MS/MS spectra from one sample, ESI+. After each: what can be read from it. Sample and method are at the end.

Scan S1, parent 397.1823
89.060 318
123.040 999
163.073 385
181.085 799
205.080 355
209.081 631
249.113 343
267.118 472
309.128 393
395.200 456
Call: Composition C18H30NaO8+; not identified further. This scan alone may not settle the call. Eluted at 719 s.

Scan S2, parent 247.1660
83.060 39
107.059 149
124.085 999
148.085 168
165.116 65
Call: Ion formula probably C12H19N6+. The call may need more than this one scan. Estimated probability 0.79. Eluted at 725 s.
Annotated peaks: 107.059 C6H7N2+ (C6H12N4 lost); 124.085 C6H10N3+ (C6H9N3 lost)

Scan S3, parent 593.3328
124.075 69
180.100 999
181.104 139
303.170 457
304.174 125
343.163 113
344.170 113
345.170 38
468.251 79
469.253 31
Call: Tentatively Urobilinogen, CCC1=C(C)C(Cc2[nH]c(Cc3[nH]c(CC4NC(=O)C(C)=C4CC)c(C)c3CCC(=O)O)c(CCC(=O)O)c2C)NC1=O (C33H44N4O6, [M+H]+). Class: Tetrapyrroles and derivatives. Estimated probability 0.65. Eluted at 318 s.
Annotated peaks: 124.075 C7H10NO+; 180.100 C10H14NO2+; 303.170 C20H21N3+•; 343.163 C19H23N2O4+; 344.170 C19H24N2O4+•; 468.251 C31H34NO3+ (C2H11N3O3 lost)
Structure candidates for C33H44N4O6 [M+H]+, most likely first: Urobilinogen, CCC1=C(C)C(Cc2[nH]c(Cc3[nH]c(CC4NC(=O)C(C)=C4CC)c(C)c3CCC(=O)O)c(CCC(=O)O)c2C)NC1=O 0.65; CCC1=C(C)C(Cc2[nH]c(Cc3[nH]c(CC4NC(=O)C(CC)=C4C)c(C)c3CCC(=O)O)c(CCC(=O)O)c2C)NC1=O 0.06; not listed 0.29

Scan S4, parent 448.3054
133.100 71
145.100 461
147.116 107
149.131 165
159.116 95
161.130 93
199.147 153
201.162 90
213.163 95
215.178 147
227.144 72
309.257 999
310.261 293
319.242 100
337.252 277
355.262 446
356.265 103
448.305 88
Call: Ion formula probably C26H42NO5+. The call may need more than this one scan. Eluted at 301 s.

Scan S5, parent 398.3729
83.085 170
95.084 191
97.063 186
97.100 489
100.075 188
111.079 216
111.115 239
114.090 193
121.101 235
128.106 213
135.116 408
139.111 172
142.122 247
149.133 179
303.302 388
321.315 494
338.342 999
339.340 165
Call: Fragments with one fitting formula: 142.122 C8H16NO+, 139.111 C9H15O+, 135.116 C10H15+, 121.101 C9H13+, 111.115 C8H15+, 111.079 C7H11O+, 97.100 C7H13+, 95.084 C7H11+, 83.085 C6H11+. Eluted at 548 s.

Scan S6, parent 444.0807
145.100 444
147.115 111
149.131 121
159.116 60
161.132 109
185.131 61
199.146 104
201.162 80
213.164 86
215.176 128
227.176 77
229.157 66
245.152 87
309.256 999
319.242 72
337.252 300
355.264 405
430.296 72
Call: Composition C20H20ClNNaO7+; not identified further. Another ion of the same compound would help confirm this. Much of the strong signal is not assigned to this ion. Eluted at 301 s.

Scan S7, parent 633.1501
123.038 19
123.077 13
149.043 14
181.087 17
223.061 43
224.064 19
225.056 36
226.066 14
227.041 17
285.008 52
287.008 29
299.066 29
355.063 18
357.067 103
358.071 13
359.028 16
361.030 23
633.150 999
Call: Reads as siloxane background ion. Estimated probability 0.95. Eluted at 529 s.

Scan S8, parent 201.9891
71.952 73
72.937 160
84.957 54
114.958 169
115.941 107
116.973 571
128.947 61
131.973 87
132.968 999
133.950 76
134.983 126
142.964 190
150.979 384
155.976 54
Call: Reads as inorganic or metal-containing ion. Estimated probability 0.80. Eluted at 747 s.

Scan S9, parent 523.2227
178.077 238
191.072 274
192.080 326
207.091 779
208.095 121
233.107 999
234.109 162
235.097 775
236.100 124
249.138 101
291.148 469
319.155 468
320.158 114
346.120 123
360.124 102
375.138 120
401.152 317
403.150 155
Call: Ranked ion formulas (unconfirmed): C27H36N2NaO5S+, score 0.20. Eluted at 319 s.

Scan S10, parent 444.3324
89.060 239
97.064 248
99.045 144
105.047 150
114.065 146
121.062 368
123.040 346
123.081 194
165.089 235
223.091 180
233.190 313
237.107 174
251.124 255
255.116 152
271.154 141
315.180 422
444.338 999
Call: Composition C24H46NO6+; not identified further. This scan alone may not settle the call. Eluted at 626 s.

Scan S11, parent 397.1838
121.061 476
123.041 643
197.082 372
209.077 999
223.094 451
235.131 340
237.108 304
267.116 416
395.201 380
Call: Ion formula probably C20H29O8+. This scan alone may not settle the call. Much of the strong signal is not assigned to this ion. Eluted at 681 s.

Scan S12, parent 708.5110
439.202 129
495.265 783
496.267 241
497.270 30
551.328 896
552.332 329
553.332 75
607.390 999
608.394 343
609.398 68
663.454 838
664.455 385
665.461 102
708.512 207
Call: Ranked ion formulas (unconfirmed): C51H66NO+, score 0.09. Eluted at 656 s.

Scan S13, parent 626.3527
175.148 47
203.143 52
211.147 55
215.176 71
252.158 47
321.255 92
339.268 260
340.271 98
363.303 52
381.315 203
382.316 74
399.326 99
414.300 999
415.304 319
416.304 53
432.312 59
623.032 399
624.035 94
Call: Ion formula probably C32H52NO11+. This scan alone may not settle the call. Eluted at 287 s.

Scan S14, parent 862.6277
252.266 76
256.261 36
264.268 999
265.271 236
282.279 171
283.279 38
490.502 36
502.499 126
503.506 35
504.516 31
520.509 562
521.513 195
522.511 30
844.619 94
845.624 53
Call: Ion formula probably C46H88NO13+. This scan alone may not settle the call. Eluted at 561 s.

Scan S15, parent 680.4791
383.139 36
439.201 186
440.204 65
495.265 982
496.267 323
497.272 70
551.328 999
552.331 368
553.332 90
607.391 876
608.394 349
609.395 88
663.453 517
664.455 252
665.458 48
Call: Ion formula probably C42H67NO4P+. This scan alone may not settle the call. Eluted at 656 s.

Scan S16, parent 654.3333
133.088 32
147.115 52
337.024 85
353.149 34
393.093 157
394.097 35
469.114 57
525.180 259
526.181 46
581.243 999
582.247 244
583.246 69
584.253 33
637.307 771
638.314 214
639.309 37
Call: Ion formula probably C33H54NO8P2+. The call may need more than this one scan. Eluted at 487 s.

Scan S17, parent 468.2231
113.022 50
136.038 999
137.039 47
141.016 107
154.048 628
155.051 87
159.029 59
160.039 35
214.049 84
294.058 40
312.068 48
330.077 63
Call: C23H34NO9+; most likely C23H33NO9 as [M+H]+. No structure assigned. Estimated probability 0.85. Eluted at 351 s.
Annotated peaks: 113.022 C5H5O3+; 136.038 C7H6NO2+; 154.048 C7H8NO3+; 214.049 C12H8NO3+; 294.058 C13H12NO7+ (C10H22O2 lost); 312.068 C13H14NO8+ (C10H20O lost)

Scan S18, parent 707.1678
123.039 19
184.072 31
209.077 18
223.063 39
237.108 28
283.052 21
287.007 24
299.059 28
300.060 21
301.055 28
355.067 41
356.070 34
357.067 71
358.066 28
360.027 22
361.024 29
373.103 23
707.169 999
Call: Reads as siloxane background ion. This scan alone may not settle the call. Estimated probability 0.93. Eluted at 557 s.

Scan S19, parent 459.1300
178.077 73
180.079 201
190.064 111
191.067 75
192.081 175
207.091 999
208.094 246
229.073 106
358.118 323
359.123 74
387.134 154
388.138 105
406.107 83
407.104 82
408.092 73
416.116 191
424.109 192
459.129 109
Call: Likely Losartan carboxylic acid, CCCCc1nc(Cl)c(C(=O)O)n1Cc1ccc(-c2ccccc2-c2nn[nH]n2)cc1 (C22H21ClN6O2, [M+Na]+). Class: Benzene and substituted derivatives. Estimated probability 0.84. Eluted at 305 s.
Annotated peaks: 180.079 C13H10N+; 190.064 C14H8N+; 191.067 C6H12ClN4O+; 207.091 C13H16Cl+; 459.129 precursor
Structure candidates for C22H21ClN6O2 [M+Na]+, most likely first: Losartan carboxylic acid, CCCCc1nc(Cl)c(C(=O)O)n1Cc1ccc(-c2ccccc2-c2nn[nH]n2)cc1 0.84; CCCCc1nc(Cl)c(C(=O)O)n1C(c1ccccc1)c1ccccc1-c1nn[nH]n1 0.05; not listed 0.11

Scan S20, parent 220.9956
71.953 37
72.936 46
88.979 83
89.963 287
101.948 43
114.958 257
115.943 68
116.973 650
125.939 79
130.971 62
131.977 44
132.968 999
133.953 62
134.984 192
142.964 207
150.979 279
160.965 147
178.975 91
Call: Reads as inorganic or metal-containing ion. Estimated probability 0.80. Eluted at 741 s.

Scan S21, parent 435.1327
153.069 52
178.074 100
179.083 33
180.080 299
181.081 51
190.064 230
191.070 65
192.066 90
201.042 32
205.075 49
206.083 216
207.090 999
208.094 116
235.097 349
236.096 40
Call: C22H20ClN6O2+; most likely C22H19ClN6O2 as [M+H]+. No structure assigned. Estimated probability 0.81. Eluted at 294 s.
Annotated peaks: 153.069 C12H9+; 180.080 C13H10N+; 190.064 C14H8N+; 205.075 C14H9N2+; 206.083 C14H10N2+•; 207.090 C14H11N2+

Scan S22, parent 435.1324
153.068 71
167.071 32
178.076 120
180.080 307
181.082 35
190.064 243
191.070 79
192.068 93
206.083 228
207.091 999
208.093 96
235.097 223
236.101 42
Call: C22H20ClN6O2+; most likely C22H19ClN6O2 as [M+H]+. No structure assigned. Estimated probability 0.81. Eluted at 316 s.
Annotated peaks: 153.068 C12H9+; 178.076 C14H10+•; 180.080 C13H10N+; 190.064 C14H8N+; 206.083 C14H10N2+•; 207.091 C14H11N2+

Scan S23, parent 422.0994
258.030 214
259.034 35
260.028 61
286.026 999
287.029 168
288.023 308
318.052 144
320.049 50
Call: Likely O-Des[2-aminoethyl]-O-carboxymethyl dehydroamlodipine, CCOC(=O)c1c(COCC(=O)O)nc(C)c(C(=O)OC)c1-c1ccccc1Cl (C20H20ClNO7, [M+H]+). Eluted at 300 s.

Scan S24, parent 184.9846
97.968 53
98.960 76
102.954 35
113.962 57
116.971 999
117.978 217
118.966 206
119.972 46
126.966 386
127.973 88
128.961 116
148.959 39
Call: Reads as inorganic or metal-containing ion. Estimated probability 0.80. Eluted at 732 s.

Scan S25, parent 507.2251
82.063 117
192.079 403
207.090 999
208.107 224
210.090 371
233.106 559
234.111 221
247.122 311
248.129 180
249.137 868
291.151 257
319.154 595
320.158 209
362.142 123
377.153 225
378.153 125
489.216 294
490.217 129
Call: C27H32ClN6O2+; most likely C27H31ClN6O2 as [M+H]+. No structure assigned. Estimated probability 0.77. Eluted at 313 s.
Annotated peaks: 192.079 C14H10N+; 207.090 C14H11N2+; 208.107 C10H14N3O2+; 210.090 C14H12NO+; 247.122 C17H15N2+; 248.129 C17H16N2+•; 377.153 C24H24ClNO+•; 378.153 C17H23ClN6O2+•

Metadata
Species: Homo sapiens
Mass spectrometer: maXis
Study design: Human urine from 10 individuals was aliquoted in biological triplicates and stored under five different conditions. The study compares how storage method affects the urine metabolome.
Material: urine
Treatment: storage in freezer for 1 month
Data set: Urine Storage Study 5.16.22
MassIVE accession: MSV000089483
